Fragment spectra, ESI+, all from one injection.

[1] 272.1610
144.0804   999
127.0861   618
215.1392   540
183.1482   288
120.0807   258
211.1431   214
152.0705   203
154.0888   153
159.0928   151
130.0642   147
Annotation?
Small ions: 152.0705 C8H10NO2+, 120.0807 C8H10N+. Commonly read as 120.0807 (phenylalanine immonium), though other structures fit. Formula candidates: C12H22N3O4+ (56% of fragment height). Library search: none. tR 1.2 min.

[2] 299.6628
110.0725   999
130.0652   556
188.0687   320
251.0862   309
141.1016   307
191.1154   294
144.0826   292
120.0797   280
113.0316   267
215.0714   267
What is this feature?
No formula scored well. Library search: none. tR 2.1 min.

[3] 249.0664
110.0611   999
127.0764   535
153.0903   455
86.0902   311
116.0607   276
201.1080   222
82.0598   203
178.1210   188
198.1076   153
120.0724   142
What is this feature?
No formula scored well. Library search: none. tR 0.6 min.

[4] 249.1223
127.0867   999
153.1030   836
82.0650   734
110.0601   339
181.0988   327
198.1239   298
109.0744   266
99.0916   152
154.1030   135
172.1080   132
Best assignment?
Small ions: 127.0867 C6H11N2O+, 110.0601 C6H8NO+, 99.0916 C5H11N2+, 82.0650 C5H8N+. No formula scored well. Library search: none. tR 2.2 min.

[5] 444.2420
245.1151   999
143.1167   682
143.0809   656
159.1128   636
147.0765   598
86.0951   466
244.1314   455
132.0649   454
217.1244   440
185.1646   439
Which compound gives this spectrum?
Small ions: 143.0809 C6H11N2O2+, 132.0649 C5H10NO3+. No formula scored well. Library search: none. tR 1.5 min.

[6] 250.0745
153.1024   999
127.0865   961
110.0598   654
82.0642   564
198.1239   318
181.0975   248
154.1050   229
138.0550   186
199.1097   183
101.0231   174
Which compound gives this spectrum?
Ion C9H16NO5S+, likely [M+H]+ of C9H15NO5S; structure open. Some main peaks are unassigned, so the spectrum may be mixed. tR 1.0 min.

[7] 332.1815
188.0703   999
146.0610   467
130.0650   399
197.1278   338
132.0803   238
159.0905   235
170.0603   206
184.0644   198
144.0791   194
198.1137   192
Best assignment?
Small ions: 159.0905 C10H11N2+, 132.0803 C9H10N+, 130.0650 C9H8N+. Commonly read as 159.0905 (tryptophan immonium), 130.0650 (indole methylene), though other structures fit. No formula scored well. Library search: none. tR 1.8 min.

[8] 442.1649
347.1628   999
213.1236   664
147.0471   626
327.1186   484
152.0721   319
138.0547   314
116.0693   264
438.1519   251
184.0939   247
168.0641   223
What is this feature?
Small ions: 116.0693 C5H10NO2+. No formula scored well. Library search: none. tR 2.2 min.

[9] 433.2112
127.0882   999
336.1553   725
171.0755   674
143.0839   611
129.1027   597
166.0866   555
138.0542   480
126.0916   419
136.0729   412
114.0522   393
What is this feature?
Small ions: 171.0755 C7H11N2O3+, 166.0866 C9H12NO2+, 129.1027 C6H13N2O+, 126.0916 C7H12NO+. No formula scored well. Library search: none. tR 2.0 min.

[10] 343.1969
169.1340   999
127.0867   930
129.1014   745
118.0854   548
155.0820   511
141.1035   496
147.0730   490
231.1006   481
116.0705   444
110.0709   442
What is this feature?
Small ions: 169.1340 C9H17N2O+, 127.0867 C6H11N2O+, 118.0854 C5H12NO2+, 116.0705 C5H10NO2+. Formula candidates: C15H27N4O5+ (68% of fragment height). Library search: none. tR 0.8 min.

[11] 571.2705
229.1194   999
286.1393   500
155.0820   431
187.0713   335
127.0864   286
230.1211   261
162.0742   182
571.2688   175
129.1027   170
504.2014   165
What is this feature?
The ion at 286.1393 would be the monomer if this is a proton-bound dimer. Small ions: 129.1027 C6H13N2O+. No formula scored well. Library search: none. tR 1.3 min.

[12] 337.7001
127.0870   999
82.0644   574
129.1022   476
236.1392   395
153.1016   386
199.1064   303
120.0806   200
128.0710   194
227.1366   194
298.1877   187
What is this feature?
Small ions: 129.1022 C6H13N2O+, 128.0710 C6H10NO2+, 127.0870 C6H11N2O+, 120.0806 C8H10N+, 82.0644 C5H8N+. Commonly read as 120.0806 (phenylalanine immonium), though other structures fit. No formula scored well. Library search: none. tR 1.9 min.

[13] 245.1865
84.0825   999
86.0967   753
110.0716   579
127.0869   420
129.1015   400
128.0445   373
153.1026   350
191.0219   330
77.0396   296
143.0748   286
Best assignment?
Small ions: 127.0869 C6H11N2O+, 86.0967 C5H12N+. Commonly read as 86.0967 (leucine or isoleucine immonium), though other structures fit. No formula scored well. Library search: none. tR 2.3 min.

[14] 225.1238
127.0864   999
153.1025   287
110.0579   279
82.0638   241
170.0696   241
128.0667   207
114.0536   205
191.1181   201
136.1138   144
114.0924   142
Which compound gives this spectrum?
Tentative composition C11H17N2O3+. tR 2.1 min.

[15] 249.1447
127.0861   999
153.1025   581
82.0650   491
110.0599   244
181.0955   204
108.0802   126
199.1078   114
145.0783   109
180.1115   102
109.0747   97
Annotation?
Small ions: 82.0650 C5H8N+. Formula candidates: C10H21N2O5+ (60% of fragment height). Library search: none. tR 1.7 min.

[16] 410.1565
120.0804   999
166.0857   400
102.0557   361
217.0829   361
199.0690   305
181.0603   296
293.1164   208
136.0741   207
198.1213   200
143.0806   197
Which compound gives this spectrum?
Tentative composition C18H24N3O8+. tR 1.4 min.
Fragment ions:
- 293.1164 = C17H15N3O2+•
- 217.0829 = C11H11N3O2+•
- 181.0603 = C8H9N2O3+
- 166.0857 = C9H12NO2+
- 143.0806 = C6H11N2O2+
- 120.0804 = C8H10N+
Chance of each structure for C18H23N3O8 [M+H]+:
- Glu-Asp-Phe, NC(CCC(=O)O)C(=O)NC(CC(=O)O)C(=O)NC(Cc1ccccc1)C(=O)O, p=15%
- Asp-Glu-Phe, NC(CC(=O)O)C(=O)NC(CCC(=O)O)C(=O)NC(Cc1ccccc1)C(=O)O, p=12%
- Phe-Glu-Asp, NC(Cc1ccccc1)C(=O)NC(CCC(=O)O)C(=O)NC(CC(=O)O)C(=O)O, p=3%
- none of these, p=70%

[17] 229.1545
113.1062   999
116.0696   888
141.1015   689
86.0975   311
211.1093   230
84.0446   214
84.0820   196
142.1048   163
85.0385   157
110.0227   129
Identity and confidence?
Ion C11H21N2O3+, likely [M+H]+ of C11H20N2O3; structure open. Likely class: Carboxylic acids and derivatives. tR 0.7 min.
Fragment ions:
- 141.1015 = C7H13N2O+ (loss of C4H8O2)
- 116.0696 = C5H10NO2+
- 113.1062 = C6H13N2+
- 110.0227 = C5H4NO2+
- 85.0385 = C3H5N2O+
- 84.0446 = C4H6NO+

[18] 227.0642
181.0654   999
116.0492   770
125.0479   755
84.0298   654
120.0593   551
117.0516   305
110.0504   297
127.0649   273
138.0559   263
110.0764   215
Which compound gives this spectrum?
Small ions: 116.0492 C8H6N+. No formula scored well. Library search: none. tR 0.6 min.

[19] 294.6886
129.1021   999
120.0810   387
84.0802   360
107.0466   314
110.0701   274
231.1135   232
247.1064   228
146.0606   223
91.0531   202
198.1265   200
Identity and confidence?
Small ions: 91.0531 C7H7+, 84.0802 C5H10N+. Commonly read as 91.0531 (benzyl or tropylium), 84.0802 (lysine or pipecolate immonium), though other structures fit. No formula scored well. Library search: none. tR 1.8 min.

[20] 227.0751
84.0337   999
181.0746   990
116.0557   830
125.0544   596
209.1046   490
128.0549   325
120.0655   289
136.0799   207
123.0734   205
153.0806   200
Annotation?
Small ions: 120.0655 C4H10NO3+. No formula scored well. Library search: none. tR 0.6 min.

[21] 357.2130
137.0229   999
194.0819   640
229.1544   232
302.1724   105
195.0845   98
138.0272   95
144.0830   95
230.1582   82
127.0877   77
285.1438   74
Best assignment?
No formula scored well. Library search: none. tR 1.5 min.

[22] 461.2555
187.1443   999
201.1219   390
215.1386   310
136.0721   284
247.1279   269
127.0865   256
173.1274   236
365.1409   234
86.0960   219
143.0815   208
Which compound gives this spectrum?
Small ions: 127.0865 C6H11N2O+, 86.0960 C5H12N+. Commonly read as 86.0960 (leucine or isoleucine immonium), though other structures fit. No formula scored well. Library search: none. tR 1.4 min.

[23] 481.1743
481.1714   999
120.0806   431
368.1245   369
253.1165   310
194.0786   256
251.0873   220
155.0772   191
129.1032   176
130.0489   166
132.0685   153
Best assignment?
Small ions: 130.0489 C5H8NO3+, 120.0806 C8H10N+. Commonly read as 120.0806 (phenylalanine immonium), though other structures fit. No formula scored well. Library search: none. tR 2.0 min.

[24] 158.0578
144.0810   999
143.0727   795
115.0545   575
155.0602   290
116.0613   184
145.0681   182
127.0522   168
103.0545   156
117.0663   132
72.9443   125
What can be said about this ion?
Tentative composition C8H9NNaO+. This ion alone may not settle the call. Some main peaks are unassigned, so the spectrum may be mixed. tR 1.6 min.

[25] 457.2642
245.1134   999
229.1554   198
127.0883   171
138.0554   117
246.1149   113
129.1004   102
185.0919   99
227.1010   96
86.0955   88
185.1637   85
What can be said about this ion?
Ion C21H37N4O7+, likely [M+H]+ of C21H36N4O7; structure open. This scan alone may not settle the call. tR 2.2 min.
Fragment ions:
- 245.1134 = C10H17N2O5+
- 229.1554 = C11H21N2O3+
- 227.1010 = C10H15N2O4+
- 185.1637 = C10H21N2O+
- 185.0919 = C8H13N2O3+
- 138.0554 = C7H8NO2+
- 86.0955 = C5H12N+

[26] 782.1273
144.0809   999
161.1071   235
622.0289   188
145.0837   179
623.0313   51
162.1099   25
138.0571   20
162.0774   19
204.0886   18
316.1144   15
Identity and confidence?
Small ions: 161.1071 C10H13N2+, 144.0809 C10H10N+. No formula scored well. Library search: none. tR 1.8 min.

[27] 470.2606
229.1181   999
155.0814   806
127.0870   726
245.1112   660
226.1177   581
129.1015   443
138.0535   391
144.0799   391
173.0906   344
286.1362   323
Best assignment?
Small ions: 144.0799 C10H10N+, 127.0870 C6H11N2O+. No formula scored well. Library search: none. tR 1.3 min.

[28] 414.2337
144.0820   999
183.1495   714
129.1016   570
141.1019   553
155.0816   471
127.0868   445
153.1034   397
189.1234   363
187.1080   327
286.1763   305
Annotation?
Tentative composition C18H32N5O6+. This spectrum alone may not be enough to confirm it. tR 1.2 min.
Fragment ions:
- 286.1763 = C13H24N3O4+
- 189.1234 = C8H17N2O3+
- 187.1080 = C8H15N2O3+
- 183.1495 = C10H19N2O+
- 155.0816 = C7H11N2O2+
- 141.1019 = C7H13N2O+
- 129.1016 = C6H13N2O+
- 127.0868 = C6H11N2O+

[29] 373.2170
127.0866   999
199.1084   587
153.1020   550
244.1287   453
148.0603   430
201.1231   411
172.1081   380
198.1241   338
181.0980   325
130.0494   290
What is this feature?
Small ions: 153.1020 C8H13N2O+, 130.0494 C5H8NO3+, 127.0866 C6H11N2O+. No formula scored well. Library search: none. tR 0.7 min.

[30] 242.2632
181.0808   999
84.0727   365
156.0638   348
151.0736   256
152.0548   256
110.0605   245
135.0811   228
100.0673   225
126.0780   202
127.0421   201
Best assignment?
No formula scored well. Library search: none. tR 0.5 min.

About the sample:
Listed for the study as a whole: Staphylococcus aureus, Staphylococcus haemolyticus, Acinetobacter pittii, Pantoea conspicua
Mass spectrometer: maXis
This injection: material: bacterial isolate extract; method: C18 reversed phase, positive mode, maXis Impact; extract: 50% methanol
Project: Metabolome vs Metagenome Project
Keywords: Bacteria, ISS
MassIVE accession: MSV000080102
